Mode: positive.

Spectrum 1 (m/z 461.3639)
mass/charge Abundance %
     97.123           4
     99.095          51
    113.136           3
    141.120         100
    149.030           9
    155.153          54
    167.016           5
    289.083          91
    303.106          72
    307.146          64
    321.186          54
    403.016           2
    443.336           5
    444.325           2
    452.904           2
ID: Best ion formula, uncertain: C29H49O4+. A better scan would help confirm this. Much of the strong signal is not assigned to this ion. It comes off at 951 s.

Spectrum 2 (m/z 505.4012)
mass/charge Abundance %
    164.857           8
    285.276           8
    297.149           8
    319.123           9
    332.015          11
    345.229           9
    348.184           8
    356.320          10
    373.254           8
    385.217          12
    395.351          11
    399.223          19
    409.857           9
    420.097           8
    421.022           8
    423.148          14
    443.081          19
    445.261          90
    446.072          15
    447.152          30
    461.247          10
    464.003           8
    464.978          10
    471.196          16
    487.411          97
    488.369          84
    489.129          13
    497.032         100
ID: Best ion formula, uncertain: C30H53N2O4+. A better scan would help confirm this. Much of the strong signal is not assigned to this ion. It comes off at 936 s.

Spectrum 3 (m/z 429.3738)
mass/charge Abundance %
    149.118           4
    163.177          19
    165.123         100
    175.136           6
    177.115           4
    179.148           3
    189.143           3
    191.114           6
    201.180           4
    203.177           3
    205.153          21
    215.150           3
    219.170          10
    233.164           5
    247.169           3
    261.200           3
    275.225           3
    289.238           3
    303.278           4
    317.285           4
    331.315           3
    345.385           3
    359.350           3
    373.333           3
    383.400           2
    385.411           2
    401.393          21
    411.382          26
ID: The ion is C29H49O2+. A better scan would help confirm this. Much of the strong signal is not assigned to this ion. It comes off at 943 s.

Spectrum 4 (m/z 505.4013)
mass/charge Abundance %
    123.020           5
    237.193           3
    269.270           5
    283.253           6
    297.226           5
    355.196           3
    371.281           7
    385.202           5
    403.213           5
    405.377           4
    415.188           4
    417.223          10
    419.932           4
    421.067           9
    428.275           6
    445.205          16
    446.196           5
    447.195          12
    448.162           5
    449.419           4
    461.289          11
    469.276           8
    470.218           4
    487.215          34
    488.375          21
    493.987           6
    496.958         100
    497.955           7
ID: Best ion formula, uncertain: C30H53N2O4+. A better scan would help confirm this. It comes off at 962 s.

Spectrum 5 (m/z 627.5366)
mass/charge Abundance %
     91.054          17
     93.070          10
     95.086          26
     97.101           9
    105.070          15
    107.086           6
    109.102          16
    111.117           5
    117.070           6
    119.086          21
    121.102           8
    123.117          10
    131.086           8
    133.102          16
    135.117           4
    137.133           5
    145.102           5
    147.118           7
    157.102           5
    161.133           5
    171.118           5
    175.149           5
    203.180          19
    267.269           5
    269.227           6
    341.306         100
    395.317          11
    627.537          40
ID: Best ion formula, uncertain: C41H71O4+. It comes off at 1005 s.
Assigned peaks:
627.537 precursor
395.317 C24H43O4+
341.306 C21H41O3+
269.227 C20H29+
267.269 C18H35O+
203.180 C15H23+
175.149 C13H19+
171.118 C13H15+
161.133 C12H17+
157.102 C12H13+
147.118 C11H15+
145.102 C11H13+
137.133 C10H17+
135.117 C10H15+
133.102 C10H13+
131.086 C10H11+
123.117 C9H15+
121.102 C9H13+
119.086 C9H11+
117.070 C9H9+
111.117 C8H15+
109.102 C8H13+
107.086 C8H11+
105.070 C8H9+
97.101 C7H13+
95.086 C7H11+
93.070 C7H9+
91.054 C7H7+

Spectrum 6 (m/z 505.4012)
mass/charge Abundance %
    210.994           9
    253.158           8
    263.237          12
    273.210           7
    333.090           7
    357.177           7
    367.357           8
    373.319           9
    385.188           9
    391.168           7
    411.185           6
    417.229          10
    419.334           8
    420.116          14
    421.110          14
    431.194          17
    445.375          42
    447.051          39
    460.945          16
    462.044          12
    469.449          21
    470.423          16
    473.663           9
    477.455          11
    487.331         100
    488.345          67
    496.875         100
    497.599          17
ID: Best ion formula, uncertain: C30H53N2O4+. A better scan would help confirm this. It comes off at 993 s.

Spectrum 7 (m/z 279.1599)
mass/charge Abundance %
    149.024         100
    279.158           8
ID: Ion C16H23O4+, likely [M+H]+ of C16H22O4; structure open. Likely class: Benzene and substituted derivatives. Estimated probability 0.87. It comes off at 1008 s.
Assigned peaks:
279.158 precursor
149.024 C8H5O3+
Ranked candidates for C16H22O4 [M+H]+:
Dibutyl phthalate, CCCCOC(=O)c1ccccc1C(=O)OCCCC, p=35%
Octyl hydrogen phthalate, CCCCCCCCOC(=O)c1ccccc1C(=O)O, p=7%
Diisobutyl phthalate, CC(C)COC(=O)c1ccccc1C(=O)OCC(C)C, p=7%
something else, p=51%

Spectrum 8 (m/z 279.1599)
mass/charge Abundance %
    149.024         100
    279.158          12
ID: Tentatively Dibutyl phthalate, CCCCOC(=O)c1ccccc1C(=O)OCCCC or a related isomer (C16H22O4, [M+H]+). Likely class: Benzene and substituted derivatives. Estimated probability 0.52. It comes off at 950 s.
Assigned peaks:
279.158 precursor
149.024 C8H5O3+
Ranked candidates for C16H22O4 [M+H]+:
Dibutyl phthalate, CCCCOC(=O)c1ccccc1C(=O)OCCCC, p=52%
Diisobutyl phthalate, CC(C)COC(=O)c1ccccc1C(=O)OCC(C)C, p=7%
Octyl hydrogen phthalate, CCCCCCCCOC(=O)c1ccccc1C(=O)O, p=5%
something else, p=36%

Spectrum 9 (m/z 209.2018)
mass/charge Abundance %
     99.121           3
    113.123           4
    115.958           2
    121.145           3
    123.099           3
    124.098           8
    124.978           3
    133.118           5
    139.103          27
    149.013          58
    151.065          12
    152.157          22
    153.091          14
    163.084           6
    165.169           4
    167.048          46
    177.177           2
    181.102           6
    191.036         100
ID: The ion is C13H25N2+. A better scan would help confirm this. It comes off at 1020 s.

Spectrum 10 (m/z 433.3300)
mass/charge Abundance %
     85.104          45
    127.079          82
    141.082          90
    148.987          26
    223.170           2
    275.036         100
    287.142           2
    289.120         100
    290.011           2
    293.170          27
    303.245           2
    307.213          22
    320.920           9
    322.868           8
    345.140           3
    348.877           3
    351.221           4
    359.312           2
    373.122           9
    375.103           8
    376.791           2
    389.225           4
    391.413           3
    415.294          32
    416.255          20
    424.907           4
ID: Best ion formula, uncertain: C27H45O4+. A better scan would help confirm this. Much of the strong signal is not assigned to this ion. It comes off at 954 s.

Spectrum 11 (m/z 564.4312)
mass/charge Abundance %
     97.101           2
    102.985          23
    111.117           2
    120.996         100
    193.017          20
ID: Ion C30H62NO6S+, likely [M+NH4]+ of C30H58O6S; structure open. Estimated probability 0.83. It comes off at 998 s.
Assigned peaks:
193.017 C6H9O5S+
120.996 C3H5O3S+
102.985 C3H3O2S+
Ranked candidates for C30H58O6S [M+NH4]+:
Propanoic acid, 3,3'-sulfonylbis-, didodecyl ester, CCCCCCCCCCCCOC(=O)CCS(=O)(=O)CCC(=O)OCCCCCCCCCCCC, p=46%
something else, p=54%

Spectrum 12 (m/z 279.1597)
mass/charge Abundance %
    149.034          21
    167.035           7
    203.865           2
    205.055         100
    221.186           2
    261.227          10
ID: The ion is C16H23O4+. A better scan would help confirm this. Much of the strong signal is not assigned to this ion. It comes off at 928 s.

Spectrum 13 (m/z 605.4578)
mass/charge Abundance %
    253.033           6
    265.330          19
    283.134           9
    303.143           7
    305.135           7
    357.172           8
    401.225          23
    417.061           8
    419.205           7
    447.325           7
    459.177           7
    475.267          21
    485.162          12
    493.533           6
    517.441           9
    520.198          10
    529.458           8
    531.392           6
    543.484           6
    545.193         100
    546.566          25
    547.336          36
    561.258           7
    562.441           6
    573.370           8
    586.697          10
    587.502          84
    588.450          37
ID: Best ion formula, uncertain: C32H65N2O6S+. This ion alone may not settle the call. It comes off at 1002 s.

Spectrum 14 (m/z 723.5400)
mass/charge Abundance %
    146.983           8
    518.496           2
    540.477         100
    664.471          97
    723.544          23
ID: Tentatively the lipid SM 34:2;O2 (C39H77N2O6P, [M+Na]+). Estimated probability 0.55. It comes off at 969 s.
Assigned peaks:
723.544 precursor
664.471 C36H68NNaO6P+ loss of C3H9N
146.983 C2H5NaO4P+

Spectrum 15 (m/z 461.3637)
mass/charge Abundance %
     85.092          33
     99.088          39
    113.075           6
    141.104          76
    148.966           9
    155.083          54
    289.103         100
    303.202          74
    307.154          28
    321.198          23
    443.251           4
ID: Best ion formula, uncertain: C29H49O4+. A better scan would help confirm this. Much of the strong signal is not assigned to this ion. It comes off at 984 s.

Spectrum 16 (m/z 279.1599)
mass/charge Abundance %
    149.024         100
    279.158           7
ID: Tentatively Dibutyl phthalate, CCCCOC(=O)c1ccccc1C(=O)OCCCC or a related isomer (C16H22O4, [M+H]+). Likely class: Benzene and substituted derivatives. Estimated probability 0.52. It comes off at 1034 s.
Assigned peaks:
279.158 precursor
149.024 C8H5O3+
Ranked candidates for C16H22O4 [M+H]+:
Dibutyl phthalate, CCCCOC(=O)c1ccccc1C(=O)OCCCC, p=52%
Octyl hydrogen phthalate, CCCCCCCCOC(=O)c1ccccc1C(=O)O, p=6%
Diisobutyl phthalate, CC(C)COC(=O)c1ccccc1C(=O)OCC(C)C, p=4%
something else, p=38%

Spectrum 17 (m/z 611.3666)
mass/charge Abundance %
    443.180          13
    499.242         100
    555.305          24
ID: Best ion formula, uncertain: C40H52O3P+. Likely class: Benzene and substituted derivatives. Estimated probability 0.66. It comes off at 977 s.
Assigned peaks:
555.305 C36H44O3P+ loss of C4H8
499.242 C32H36O3P+
443.180 C28H28O3P+
Ranked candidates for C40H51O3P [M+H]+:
CC(C)(C)c1ccc(OP(Oc2ccc(-c3ccccc3)cc2)Oc2ccc(C(C)(C)C)cc2C(C)(C)C)c(C(C)(C)C)c1 (in silico), p=10%
something else, p=90%

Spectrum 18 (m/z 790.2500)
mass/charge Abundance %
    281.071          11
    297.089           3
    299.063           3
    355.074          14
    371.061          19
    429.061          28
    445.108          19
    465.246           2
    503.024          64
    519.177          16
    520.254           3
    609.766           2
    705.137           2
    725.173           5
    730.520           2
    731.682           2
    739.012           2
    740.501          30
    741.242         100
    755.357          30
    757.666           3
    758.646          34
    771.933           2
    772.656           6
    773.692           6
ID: Likely siloxane background ion. A better scan would help confirm this. Estimated probability 0.93. It comes off at 1025 s.

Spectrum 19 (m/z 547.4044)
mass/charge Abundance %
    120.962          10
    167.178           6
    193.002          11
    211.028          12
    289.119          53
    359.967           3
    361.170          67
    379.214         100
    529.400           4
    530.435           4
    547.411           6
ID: Best ion formula, uncertain: C30H59O6S+. A better scan would help confirm this. Much of the strong signal is not assigned to this ion. It comes off at 1007 s.

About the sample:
MS platform: LTQ Velos ETD
Sample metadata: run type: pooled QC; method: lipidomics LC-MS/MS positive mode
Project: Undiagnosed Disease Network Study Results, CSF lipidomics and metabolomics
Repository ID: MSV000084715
